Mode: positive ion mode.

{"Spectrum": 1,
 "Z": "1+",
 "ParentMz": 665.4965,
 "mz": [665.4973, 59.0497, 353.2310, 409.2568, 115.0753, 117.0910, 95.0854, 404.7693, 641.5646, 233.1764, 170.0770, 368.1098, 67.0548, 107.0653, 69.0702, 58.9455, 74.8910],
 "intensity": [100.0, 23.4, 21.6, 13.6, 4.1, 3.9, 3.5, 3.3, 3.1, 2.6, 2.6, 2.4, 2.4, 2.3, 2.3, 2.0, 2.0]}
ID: By mass alone: 117.0910 C6H13O2+, 115.0753 C6H11O2+, 95.0854 C7H11+, 69.0702 C5H9+, 67.0548 C5H7+, 59.0497 C3H7O+. No confident formula. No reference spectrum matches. RT 524 s.

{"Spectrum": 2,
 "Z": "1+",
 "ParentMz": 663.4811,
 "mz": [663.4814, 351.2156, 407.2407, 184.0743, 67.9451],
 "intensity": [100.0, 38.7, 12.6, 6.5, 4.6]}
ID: Best ion formula, uncertain: C37H68NaO8+. Confidence 0.64. RT 532 s.
Peak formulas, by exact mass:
663.4814 C37H68NaO8+ (precursor)
407.2407 C21H36NaO6+

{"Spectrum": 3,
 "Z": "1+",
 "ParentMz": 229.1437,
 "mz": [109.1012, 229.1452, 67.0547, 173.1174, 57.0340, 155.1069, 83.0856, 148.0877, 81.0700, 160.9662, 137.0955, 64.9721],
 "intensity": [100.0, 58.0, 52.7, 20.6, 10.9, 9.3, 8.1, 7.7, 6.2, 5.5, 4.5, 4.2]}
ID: Ranked ion formulas (unconfirmed): C12H21O4+ (score 0.86, explains 78%). If right, neutral C12H20O4, [M+H]+. Assuming C12H21O4+: fragments: 173.1174 C9H17O3+, 155.1069 C9H15O2+, 137.0955 C9H13O+, 109.1012 C8H13+, 83.0856 C6H11+, 81.0700 C6H9+, 67.0547 C5H7+, 57.0340 C3H5O+. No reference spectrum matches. RT 533 s.

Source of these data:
Sample origin: Mus musculus
Instrument: Q Exactive
Preparation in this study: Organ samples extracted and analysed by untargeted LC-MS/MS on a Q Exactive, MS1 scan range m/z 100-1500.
Material: thymus
Sex: female
Data set: ABX 3D Mouse Plates 22-28
